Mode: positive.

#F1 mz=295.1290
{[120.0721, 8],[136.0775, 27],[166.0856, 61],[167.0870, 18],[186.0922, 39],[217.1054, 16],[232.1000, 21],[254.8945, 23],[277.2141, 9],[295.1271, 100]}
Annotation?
[M+H]+ of C14H18N2O5; best candidate, uncertain: Glutamylphenylalanine, NC(CCC(=O)NC(Cc1ccccc1)C(=O)O)C(=O)O. Class: Carboxylic acids and derivatives. Retention time: 2.0 min.
Possible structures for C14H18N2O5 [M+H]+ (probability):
  Glutamylphenylalanine, NC(CCC(=O)NC(Cc1ccccc1)C(=O)O)C(=O)O (65%)
  something else (35%)
Peaks:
  m/z 295.1271 C14H19N2O5+ (precursor)
  m/z 217.1054 C10H17O5+
  m/z 186.0922 C12H12NO+
  m/z 166.0856 C9H12NO2+

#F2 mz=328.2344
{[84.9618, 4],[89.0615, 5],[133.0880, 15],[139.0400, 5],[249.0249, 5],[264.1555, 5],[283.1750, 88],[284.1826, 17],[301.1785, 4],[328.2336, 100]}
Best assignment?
[M+NH4]+ of C14H30O7; best candidate, uncertain: CCOCCOCCOCCOCCOCCOCCO. This scan alone may not settle the call. Retention time: 2.1 min.
Possible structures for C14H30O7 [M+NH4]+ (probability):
  CCOCCOCCOCCOCCOCCOCCO (53%)
  something else (47%)
Peaks:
  m/z 328.2336 C14H34NO7+ (precursor)
  m/z 283.1750 C12H27O7+
  m/z 139.0400 C7H7O3+

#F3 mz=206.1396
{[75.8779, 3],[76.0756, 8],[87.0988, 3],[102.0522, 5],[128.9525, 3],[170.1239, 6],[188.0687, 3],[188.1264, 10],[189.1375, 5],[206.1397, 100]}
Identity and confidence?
Composition C9H20NO4+; not identified further. This scan alone may not settle the call. Retention time: 1.5 min.

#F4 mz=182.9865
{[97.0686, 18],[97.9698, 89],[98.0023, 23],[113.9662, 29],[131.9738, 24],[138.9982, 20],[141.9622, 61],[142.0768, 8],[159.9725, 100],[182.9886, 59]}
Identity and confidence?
Reads as iron adduct ion (FeC5H7N2O2+). Retention time: 1.6 min.

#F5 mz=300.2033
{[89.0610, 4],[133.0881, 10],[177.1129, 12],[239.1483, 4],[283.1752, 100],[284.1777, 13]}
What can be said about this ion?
Mass differences fit NH3 to 283.1752. Retention time: 2.1 min.

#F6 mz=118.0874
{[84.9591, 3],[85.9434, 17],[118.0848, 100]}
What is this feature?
Ion formula probably C5H12NO2+. This scan alone may not settle the call. Retention time: 1.7 min.

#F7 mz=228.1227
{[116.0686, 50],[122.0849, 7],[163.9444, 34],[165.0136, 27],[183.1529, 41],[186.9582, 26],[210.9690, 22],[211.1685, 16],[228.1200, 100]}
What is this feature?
Ion formula probably C11H18NO4+. This scan alone may not settle the call. Retention time: 1.8 min.

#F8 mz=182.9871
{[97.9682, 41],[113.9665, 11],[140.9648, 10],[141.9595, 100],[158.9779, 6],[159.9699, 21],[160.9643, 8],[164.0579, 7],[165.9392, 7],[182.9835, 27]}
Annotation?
Reads as iron adduct ion (FeC5H7N2O2+). Retention time: 1.6 min.

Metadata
Acquired on: maXis
Preparation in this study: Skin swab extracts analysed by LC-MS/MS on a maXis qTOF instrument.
Sample metadata: run type: pooled QC
Project: skin swabs
Accession: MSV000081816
